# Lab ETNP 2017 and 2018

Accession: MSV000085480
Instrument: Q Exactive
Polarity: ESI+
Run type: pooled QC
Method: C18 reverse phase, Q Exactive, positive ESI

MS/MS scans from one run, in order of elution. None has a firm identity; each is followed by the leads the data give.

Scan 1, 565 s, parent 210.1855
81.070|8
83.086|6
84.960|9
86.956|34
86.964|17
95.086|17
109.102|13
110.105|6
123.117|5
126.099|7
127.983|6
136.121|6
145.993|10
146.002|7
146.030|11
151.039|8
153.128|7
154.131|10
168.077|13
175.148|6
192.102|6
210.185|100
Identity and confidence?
Composition C13H24NO+; not identified further. This scan alone may not settle the call.

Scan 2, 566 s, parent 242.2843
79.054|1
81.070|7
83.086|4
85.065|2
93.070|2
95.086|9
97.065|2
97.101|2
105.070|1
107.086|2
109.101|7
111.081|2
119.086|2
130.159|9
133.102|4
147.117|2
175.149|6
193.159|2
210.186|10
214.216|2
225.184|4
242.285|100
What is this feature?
Best ion formula, uncertain: C16H36N+.

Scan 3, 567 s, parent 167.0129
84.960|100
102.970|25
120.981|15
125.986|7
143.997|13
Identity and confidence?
Likely inorganic or metal-containing ion. Confidence 0.80.

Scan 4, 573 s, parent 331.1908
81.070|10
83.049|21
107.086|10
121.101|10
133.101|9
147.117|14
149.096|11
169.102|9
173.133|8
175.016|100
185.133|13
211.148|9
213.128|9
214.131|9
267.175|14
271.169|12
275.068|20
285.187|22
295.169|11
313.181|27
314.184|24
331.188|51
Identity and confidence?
Precursor loses H2O to 313.181, C2H4O2 to 271.169, CH2O2 + H2O to 267.175, C6H10O4 to 185.133. Low-mass fragments fit 173.133 C13H17+, 169.102 C13H13+, 149.096 C10H13O+, 147.117 C11H15+, 133.101 C10H13+, 121.101 C9H13+, 107.086 C8H11+, 83.049 C5H7O+, 81.070 C6H9+. No confident formula. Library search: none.

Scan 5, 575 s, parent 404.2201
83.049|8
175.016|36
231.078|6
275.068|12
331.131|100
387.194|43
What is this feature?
Likely metal adduct ion. Confidence 0.57.

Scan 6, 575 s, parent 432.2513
83.049|8 <C5H7O+>
175.016|34 <C6H8O4P+>
231.079|6 <C10H16O4P+>
275.068|11 <C11H16O6P+>
331.131|100 <C15H24O6P+>
387.194|52 <C19H32O6P+>
Annotation?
Best ion formula, uncertain: C21H39NO6P+. This ion alone may not settle the call. Confidence 0.69.

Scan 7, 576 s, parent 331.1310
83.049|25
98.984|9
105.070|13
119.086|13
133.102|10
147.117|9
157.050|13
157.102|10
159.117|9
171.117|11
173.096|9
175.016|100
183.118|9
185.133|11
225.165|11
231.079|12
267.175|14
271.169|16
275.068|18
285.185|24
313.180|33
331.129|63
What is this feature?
Precursor loses C4H8 to 275.068. Low-mass fragments fit 171.117 C13H15+, 159.117 C12H15+, 157.102 C12H13+, 157.050 C7H9O4+, 147.117 C11H15+, 133.102 C10H13+, 119.086 C9H11+, 105.070 C8H9+, 83.049 C5H7O+. No confident formula. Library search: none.

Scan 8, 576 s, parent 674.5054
87.044|4 <C4H7O2+>
99.081|7 <C6H11O+>
101.096|5 <C6H13O+>
115.076|17 <C6H11O2+>
117.091|100 <C6H13O2+>
175.133|44 <C9H19O3+>
233.176|13 <C12H25O4+>
Best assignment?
Likely PPG (11), CC(O)COC(C)COC(C)COC(C)COC(C)COC(C)COC(C)COC(C)COC(C)COC(C)COC(C)CO (C33H68O12, [M+NH4]+). Confidence 0.71.
Ranked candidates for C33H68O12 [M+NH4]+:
PPG (11), CC(O)COC(C)COC(C)COC(C)COC(C)COC(C)COC(C)COC(C)COC(C)COC(C)COC(C)CO 71%
not listed 29%

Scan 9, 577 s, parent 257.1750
81.070|17 <C6H9+>
83.086|6 <C6H11+>
91.054|7 <C7H7+>
93.070|8 <C7H9+>
95.086|25 <C7H11+>
97.065|7 <C6H9O+>
105.070|13 <C8H9+>
111.080|5 <C7H11O+>
119.086|17 <C9H11+>
121.101|7 <C9H13+>
123.081|12 <C8H11O+>
133.101|16 <C10H13+>
135.117|7 <C10H15+>
137.133|11 <C10H17+>
147.117|9 <C11H15+>
161.133|72 <C12H17+>
171.117|17 <C13H15+>
179.143|37 <C12H19O+>
189.128|25 <C13H17O+>
207.138|17 <C13H19O2+>
225.149|8 <C13H21O3+>
243.159|100 <C13H23O4+>
Identity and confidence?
Tentatively the lipid FA 13:2;O2 methyl ester (C14H24O4, [M+H]+). Confidence 0.56.

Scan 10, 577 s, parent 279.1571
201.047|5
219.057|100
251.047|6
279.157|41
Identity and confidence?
Composition C14H24NaO4+; not identified further. This ion alone may not settle the call.

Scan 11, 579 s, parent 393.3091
81.070|6 <C6H9+>
95.085|6 <C7H11+>
108.071|4
109.102|10 <C8H13+>
121.101|8 <C9H13+>
126.053|44 <C4H9NNaO2+>
149.023|10
150.027|8
156.934|5
157.102|7 <C12H13+>
161.095|5 <C11H13O+>
173.133|5 <C13H17+>
193.085|6
268.264|29 <C17H34NO+>
290.247|41
335.185|4
335.303|51 <C19H40N2NaO+>
357.208|6
375.215|6
376.217|5
393.308|100 <C21H42N2NaO3+ (precursor)>
Identity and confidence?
[M+Na]+ of C21H42N2O3; probably Myristamidopropyl betaine, CCCCCCCCCCCCCC(=O)NCCC[N+](C)(C)CC(=O)[O-] or a near isomer. Likely class: Carboxylic acids and derivatives. Confidence 0.70.
Ranked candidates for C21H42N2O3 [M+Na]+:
Myristamidopropyl betaine, CCCCCCCCCCCCCC(=O)NCCC[N+](C)(C)CC(=O)[O-] 70%
not listed 30%

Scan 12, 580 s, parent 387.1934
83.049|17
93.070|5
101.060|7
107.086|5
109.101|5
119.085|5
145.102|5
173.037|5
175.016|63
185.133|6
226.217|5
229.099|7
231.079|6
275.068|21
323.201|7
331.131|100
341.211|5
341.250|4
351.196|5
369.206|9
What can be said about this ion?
Precursor loses C4H8 to 331.131. Low-mass fragments fit 145.102 C11H13+, 109.101 C8H13+, 107.086 C8H11+, 101.060 C5H9O2+, 83.049 C5H7O+. Ranked ion formulas (unconfirmed): C19H32O6P+ 0.38. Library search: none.

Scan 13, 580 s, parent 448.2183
87.044|10 <C4H7O2+>
95.086|7 <C7H11+>
119.086|4 <C9H11+>
145.101|4 <C11H13+>
155.070|100 <C8H11O3+>
173.082|12 <C8H13O4+>
241.107|13 <C12H17O5+>
259.117|6
345.155|9 <C16H25O8+>
375.010|4
385.238|7
413.233|11
431.194|7
431.249|8
Identity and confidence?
Tentatively CC1CC(=O)OC(C)CC(=O)OC(C)CC(=O)OC(C)CC(=O)OC(C)CC(=O)O1 (C20H30O10, [M+NH4]+). Confidence 0.63.
Ranked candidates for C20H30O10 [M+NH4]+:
CC1CC(=O)OC(C)CC(=O)OC(C)CC(=O)OC(C)CC(=O)OC(C)CC(=O)O1 63%
CCC1OC(=O)C(CC)OC(=O)C(CC)OC(=O)C(CC)OC(=O)C(CC)OC1=O 3%
not listed 34%

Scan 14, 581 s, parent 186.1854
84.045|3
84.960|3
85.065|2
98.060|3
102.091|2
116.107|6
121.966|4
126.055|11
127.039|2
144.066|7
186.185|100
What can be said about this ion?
Best ion formula, uncertain: C11H24NO+.

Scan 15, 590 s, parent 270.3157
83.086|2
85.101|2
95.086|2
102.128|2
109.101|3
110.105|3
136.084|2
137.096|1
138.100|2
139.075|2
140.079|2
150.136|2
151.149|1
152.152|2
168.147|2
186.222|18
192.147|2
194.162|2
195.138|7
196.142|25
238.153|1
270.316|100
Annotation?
Composition C18H40N+; not identified further. This scan alone may not settle the call.

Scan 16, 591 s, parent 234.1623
81.070|13 <C6H9+>
83.086|36 <C6H11+>
86.060|6 <C4H8NO+>
88.076|4 <C4H10NO+>
93.070|6 <C7H9+>
95.086|11 <C7H11+>
97.065|10 <C6H9O+>
97.101|30 <C7H13+>
100.076|12 <C5H10NO+>
107.086|14 <C8H11+>
109.101|6 <C8H13+>
111.081|11 <C7H11O+>
114.092|11 <C6H12NO+>
121.101|12 <C9H13+>
123.117|5 <C9H15+>
125.096|8 <C8H13O+>
128.107|6 <C7H14NO+>
135.117|4
163.148|37
181.159|20
198.186|21 <C12H24NO+>
234.162|100 <C12H25ClNO+ (precursor)>
What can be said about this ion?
Best ion formula, uncertain: C12H25ClNO+. Confidence 0.79.

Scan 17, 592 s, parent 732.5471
99.080|7 <C6H11O+>
101.096|7 <C6H13O+>
115.076|15 <C6H11O2+>
117.091|100 <C6H13O2+>
175.133|36 <C9H19O3+>
233.175|13 <C12H25O4+>
Annotation?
Likely PPG (12), CC(O)COC(C)COC(C)COC(C)COC(C)COC(C)COC(C)COC(C)COC(C)COC(C)COC(C)COC(C)CO (C36H74O13, [M+NH4]+). Likely class: Organooxygen compounds. Confidence 0.89.
Ranked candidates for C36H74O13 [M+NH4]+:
PPG (12), CC(O)COC(C)COC(C)COC(C)COC(C)COC(C)COC(C)COC(C)COC(C)COC(C)COC(C)COC(C)CO 89%
not listed 11%

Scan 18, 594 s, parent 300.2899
86.060|7 <C4H8NO+>
100.076|15 <C5H10NO+>
282.280|100 <C18H36NO+>
300.291|29 <C18H38NO2+ (precursor)>
What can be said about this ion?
Tentatively the lipid SPB 18:1;O2 (C18H37NO2, [M+H]+). Confidence 0.59.

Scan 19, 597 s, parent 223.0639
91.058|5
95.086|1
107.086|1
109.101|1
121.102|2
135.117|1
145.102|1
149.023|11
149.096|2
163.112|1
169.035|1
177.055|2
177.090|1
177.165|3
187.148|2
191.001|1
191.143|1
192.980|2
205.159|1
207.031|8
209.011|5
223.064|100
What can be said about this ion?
Low-mass fragments fit 107.086 C8H11+, 95.086 C7H11+. No confident formula. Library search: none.

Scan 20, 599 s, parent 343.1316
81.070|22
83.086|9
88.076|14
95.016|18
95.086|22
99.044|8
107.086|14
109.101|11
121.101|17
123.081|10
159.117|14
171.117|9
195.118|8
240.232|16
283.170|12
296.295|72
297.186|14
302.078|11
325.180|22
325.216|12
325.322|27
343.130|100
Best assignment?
Low-mass fragments fit 171.117 C13H15+, 159.117 C12H15+, 123.081 C8H11O+, 121.101 C9H13+, 109.101 C8H13+, 107.086 C8H11+, 99.044 C5H7O2+, 95.086 C7H11+, 88.076 C4H10NO+, 83.086 C6H11+, 81.070 C6H9+. No confident formula. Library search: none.

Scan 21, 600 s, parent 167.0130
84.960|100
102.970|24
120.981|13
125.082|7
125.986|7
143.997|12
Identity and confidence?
Likely inorganic or metal-containing ion. Confidence 0.80.

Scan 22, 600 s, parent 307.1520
81.070|5 <C6H9+>
95.086|5 <C7H11+>
105.070|5 <C8H9+>
107.086|4 <C8H11+>
109.101|4 <C8H13+>
119.086|7 <C9H11+>
121.101|6 <C9H13+>
135.080|4 <C9H11O+>
135.117|4 <C10H15+>
145.101|6 <C11H13+>
147.080|15 <C10H11O+>
147.118|4 <C11H15+>
159.118|5 <C12H15+>
173.133|4 <C13H17+>
175.112|4 <C12H15O+>
261.147|5 <C14H22NaO3+>
261.185|5
266.141|4
289.146|4
289.180|10
289.217|6
307.152|100 <C15H24NaO5+ (precursor)>
Which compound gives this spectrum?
Best ion formula, uncertain: C15H24NaO5+. Confidence 0.85.
